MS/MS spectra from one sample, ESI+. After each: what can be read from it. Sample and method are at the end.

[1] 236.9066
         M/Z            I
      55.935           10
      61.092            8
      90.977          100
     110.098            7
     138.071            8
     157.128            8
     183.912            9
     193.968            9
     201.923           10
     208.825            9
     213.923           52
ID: Likely inorganic or metal-containing ion. Estimated probability 0.80. RT 1.4 min.

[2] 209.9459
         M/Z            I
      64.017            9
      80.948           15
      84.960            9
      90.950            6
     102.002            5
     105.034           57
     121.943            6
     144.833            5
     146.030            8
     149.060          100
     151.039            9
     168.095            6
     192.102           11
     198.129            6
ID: Likely inorganic or metal-containing ion. A better scan would help confirm this. Estimated probability 0.78. RT 2.0 min.

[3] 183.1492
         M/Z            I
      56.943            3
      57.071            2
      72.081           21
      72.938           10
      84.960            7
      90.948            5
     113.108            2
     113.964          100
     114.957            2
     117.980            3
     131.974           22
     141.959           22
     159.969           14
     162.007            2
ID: Likely inorganic or metal-containing ion. Estimated probability 0.80. RT 3.2 min.

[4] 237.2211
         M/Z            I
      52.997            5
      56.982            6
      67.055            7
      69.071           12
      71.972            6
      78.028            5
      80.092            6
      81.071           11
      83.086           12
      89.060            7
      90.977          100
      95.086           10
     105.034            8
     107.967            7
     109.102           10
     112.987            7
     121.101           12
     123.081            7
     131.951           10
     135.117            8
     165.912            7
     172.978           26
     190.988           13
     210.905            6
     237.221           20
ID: Peaks explained: 83.086 C6H11+, 69.071 C5H9+. The ion is C16H29O+. Much of the strong signal is not assigned to this ion. RT 6.0 min.

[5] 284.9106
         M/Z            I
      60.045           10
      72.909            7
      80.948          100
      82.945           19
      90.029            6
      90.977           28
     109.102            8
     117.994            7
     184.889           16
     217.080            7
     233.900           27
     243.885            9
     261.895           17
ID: Likely inorganic or metal-containing ion. Estimated probability 0.80. RT 6.8 min.

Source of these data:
Instrument: Q Exactive
Study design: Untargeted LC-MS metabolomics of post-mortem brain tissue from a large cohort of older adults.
Run type: blank
Project: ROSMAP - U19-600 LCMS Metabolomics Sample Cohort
Keywords: brain
Accession: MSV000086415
